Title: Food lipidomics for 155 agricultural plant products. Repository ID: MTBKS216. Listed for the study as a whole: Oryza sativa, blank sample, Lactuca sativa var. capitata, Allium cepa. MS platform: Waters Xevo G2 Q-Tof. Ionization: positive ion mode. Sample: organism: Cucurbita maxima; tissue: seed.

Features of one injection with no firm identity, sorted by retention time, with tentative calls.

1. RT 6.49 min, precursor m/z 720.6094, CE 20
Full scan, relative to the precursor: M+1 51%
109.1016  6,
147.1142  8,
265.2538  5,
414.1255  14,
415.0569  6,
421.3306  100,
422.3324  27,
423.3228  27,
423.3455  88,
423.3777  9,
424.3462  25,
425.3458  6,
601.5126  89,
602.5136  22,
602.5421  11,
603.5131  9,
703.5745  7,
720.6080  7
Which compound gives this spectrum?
Likely formula C44H78O6 ([M+NH4]+, ion C44H82NO6+).

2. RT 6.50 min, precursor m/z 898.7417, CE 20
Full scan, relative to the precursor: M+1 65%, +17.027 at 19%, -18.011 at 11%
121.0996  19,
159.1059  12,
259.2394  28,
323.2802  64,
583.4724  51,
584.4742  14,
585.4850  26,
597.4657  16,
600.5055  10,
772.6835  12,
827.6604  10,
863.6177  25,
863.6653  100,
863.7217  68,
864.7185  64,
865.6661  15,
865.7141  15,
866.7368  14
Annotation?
Composition C56H100NO7+; not identified further. A better scan would help confirm this.

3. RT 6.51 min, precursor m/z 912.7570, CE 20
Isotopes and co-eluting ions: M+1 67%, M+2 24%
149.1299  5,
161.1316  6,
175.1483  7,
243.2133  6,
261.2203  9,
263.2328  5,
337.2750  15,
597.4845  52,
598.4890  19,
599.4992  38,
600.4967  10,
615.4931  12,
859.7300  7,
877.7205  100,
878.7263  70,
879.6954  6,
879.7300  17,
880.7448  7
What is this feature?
Composition C57H102NO7+; not identified further. Likely class: Glycerolipids. Confidence 0.99.
Assigned peaks: 880.7448 C56H98NO6+ (loss of CH4O) | 878.7263 C56H96NO6+ (loss of CH6O) | 600.4967 C38H66NO4+ | 599.4992 C39H67O4+ | 597.4845 C39H65O4+ | 337.2750 C21H37O3+ | 261.2203 C18H29O+ | 175.1483 C13H19+ | 161.1316 C12H17+

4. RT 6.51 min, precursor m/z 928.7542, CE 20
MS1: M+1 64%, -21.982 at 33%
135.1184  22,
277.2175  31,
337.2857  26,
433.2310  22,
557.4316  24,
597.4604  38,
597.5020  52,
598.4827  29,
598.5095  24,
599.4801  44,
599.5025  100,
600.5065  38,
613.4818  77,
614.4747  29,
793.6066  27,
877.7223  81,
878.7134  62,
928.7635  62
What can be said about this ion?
Ion formula probably C57H102NO8+.

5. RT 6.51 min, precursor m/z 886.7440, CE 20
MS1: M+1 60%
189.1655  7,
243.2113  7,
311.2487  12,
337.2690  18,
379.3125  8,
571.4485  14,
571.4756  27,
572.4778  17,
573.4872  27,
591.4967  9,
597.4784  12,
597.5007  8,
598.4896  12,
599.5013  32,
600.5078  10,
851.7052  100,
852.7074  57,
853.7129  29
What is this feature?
Ion formula probably C55H100NO7+. Likely class: Glycerolipids. Confidence 0.74.
Assigned peaks: 853.7129 C54H95NO6+• | 852.7074 C54H94NO6+ (loss of CH6O) | 599.5013 C39H67O4+ | 597.4784 C38H63NO4+• | 591.4967 C37H67O5+ | 573.4872 C37H65O4+ | 572.4778 C37H64O4+• | 571.4756 C37H63O4+ | 243.2113 C18H27+

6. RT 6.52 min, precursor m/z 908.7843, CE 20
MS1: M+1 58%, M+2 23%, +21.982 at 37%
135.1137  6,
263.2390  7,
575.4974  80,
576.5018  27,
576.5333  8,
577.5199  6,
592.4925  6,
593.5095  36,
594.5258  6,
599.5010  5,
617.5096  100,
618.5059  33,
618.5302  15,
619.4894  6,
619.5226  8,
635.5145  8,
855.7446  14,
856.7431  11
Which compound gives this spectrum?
Composition C55H106NO8+; not identified further. Much of the strong signal is not assigned to this ion.

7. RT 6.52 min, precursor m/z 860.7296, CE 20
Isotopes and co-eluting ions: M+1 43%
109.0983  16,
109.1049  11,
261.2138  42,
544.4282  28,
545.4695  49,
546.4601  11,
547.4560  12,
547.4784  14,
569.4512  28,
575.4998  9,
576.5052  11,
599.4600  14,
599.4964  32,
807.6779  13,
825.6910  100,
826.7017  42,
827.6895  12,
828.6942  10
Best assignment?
Neutral losses: H2O + NH3 to 825.6910.

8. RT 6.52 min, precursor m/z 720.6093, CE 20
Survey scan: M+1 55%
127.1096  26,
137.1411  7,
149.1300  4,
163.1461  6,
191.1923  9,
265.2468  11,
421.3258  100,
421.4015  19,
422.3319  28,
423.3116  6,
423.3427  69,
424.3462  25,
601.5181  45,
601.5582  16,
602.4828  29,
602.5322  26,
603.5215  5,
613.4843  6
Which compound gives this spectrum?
Ion formula probably C44H82NO6+. A better scan would help confirm this.

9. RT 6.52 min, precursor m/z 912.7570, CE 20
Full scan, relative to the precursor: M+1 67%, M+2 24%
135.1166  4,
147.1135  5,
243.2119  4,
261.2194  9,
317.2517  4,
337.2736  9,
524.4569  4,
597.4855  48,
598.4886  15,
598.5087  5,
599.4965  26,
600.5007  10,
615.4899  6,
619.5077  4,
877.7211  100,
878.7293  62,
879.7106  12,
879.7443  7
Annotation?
Composition C57H102NO7+; not identified further.

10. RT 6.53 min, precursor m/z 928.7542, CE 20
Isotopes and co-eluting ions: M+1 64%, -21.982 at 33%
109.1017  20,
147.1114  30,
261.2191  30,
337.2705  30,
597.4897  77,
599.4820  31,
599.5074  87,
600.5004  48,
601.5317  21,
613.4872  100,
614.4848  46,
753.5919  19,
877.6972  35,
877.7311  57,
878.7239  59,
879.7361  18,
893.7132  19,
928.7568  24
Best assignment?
Ion formula probably C57H102NO8+. A better scan would help confirm this. Confidence 0.72.
Assigned peaks: 928.7568 C57H102NO8+ precursor | 878.7239 C56H96NO6+ (loss of CH6O2) | 753.5919 C47H79NO6+• | 613.4872 C39H65O5+ | 600.5004 C38H66NO4+ | 599.5074 C39H67O4+ | 597.4897 C39H65O4+ | 109.1017 C8H13+

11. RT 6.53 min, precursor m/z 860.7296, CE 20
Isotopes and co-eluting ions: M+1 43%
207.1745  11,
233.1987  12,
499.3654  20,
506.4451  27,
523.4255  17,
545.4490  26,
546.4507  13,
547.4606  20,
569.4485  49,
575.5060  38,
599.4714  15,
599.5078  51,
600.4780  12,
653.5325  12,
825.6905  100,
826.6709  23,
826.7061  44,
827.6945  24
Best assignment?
Neutral losses: H2O + NH3 to 825.6905.

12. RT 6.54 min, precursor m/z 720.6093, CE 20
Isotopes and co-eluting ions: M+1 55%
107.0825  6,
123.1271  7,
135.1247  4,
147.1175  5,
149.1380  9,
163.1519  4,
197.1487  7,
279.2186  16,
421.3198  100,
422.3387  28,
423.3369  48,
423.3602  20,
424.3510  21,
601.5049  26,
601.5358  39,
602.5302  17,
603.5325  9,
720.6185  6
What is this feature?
Ion formula probably C44H82NO6+. A better scan would help confirm this. Confidence 0.72.
Assigned peaks: 720.6185 C44H82NO6+ precursor | 603.5325 C39H71O4+ | 602.5302 C42H68NO+ | 601.5049 C38H67NO4+• | 423.3369 C25H45NO4+• | 422.3387 C26H46O4+• | 421.3198 C25H43NO4+• | 147.1175 C11H15+

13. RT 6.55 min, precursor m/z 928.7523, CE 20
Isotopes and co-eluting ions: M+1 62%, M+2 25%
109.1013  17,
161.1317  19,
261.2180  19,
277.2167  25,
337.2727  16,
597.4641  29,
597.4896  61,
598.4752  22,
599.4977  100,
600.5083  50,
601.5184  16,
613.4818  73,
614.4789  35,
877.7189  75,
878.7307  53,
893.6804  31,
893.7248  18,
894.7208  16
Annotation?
Ion formula probably C57H102NO8+. A better scan would help confirm this. Confidence 0.72.
Assigned peaks: 894.7208 C56H96NO7+ (loss of CH6O) | 893.7248 C57H97O7+ (loss of H2O + NH3) | 877.7189 C56H95NO6+• | 614.4789 C38H64NO5+ | 613.4818 C39H65O5+ | 601.5184 C39H69O4+ | 600.5083 C39H68O4+• | 597.4896 C39H65O4+ | 597.4641 C34H63NO7+• | 337.2727 C21H37O3+ | 277.2167 C18H29O2+ | 161.1317 C12H17+ | 109.1013 C8H13+

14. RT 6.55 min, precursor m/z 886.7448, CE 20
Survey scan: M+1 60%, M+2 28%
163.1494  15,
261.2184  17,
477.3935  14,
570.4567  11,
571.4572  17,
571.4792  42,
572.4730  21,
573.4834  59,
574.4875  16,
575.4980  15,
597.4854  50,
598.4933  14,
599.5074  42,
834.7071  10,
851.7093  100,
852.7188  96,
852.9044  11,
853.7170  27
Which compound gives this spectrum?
Ion formula probably C55H100NO7+. A better scan would help confirm this. Confidence 0.72.
Assigned peaks: 853.7170 C54H95NO6+• | 852.7188 C55H96O6+• | 851.7093 C55H95O6+ (loss of H2O + NH3) | 834.7071 C55H94O5+• | 599.5074 C39H67O4+ | 598.4933 C39H66O4+• | 597.4854 C39H65O4+ | 573.4834 C37H65O4+ | 571.4572 C33H63O7+ | 477.3935 C30H53O4+

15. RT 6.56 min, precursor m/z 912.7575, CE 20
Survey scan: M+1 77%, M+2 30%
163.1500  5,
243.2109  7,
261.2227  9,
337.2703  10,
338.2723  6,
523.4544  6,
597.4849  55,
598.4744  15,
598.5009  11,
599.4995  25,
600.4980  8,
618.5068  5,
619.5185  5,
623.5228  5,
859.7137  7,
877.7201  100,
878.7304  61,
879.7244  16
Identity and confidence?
Composition C57H102NO7+; not identified further. Likely class: Glycerolipids. Confidence 0.99.
Assigned peaks: 878.7304 C57H98O6+• | 859.7137 C57H95O5+ (loss of 2 H2O + NH3) | 623.5228 C38H71O6+ | 618.5068 C38H68NO5+ | 600.4980 C38H66NO4+ | 599.4995 C39H67O4+ | 598.5009 C35H68NO6+ | 597.4849 C39H65O4+ | 523.4544 C36H59O2+ | 261.2227 C18H29O+ | 243.2109 C18H27+
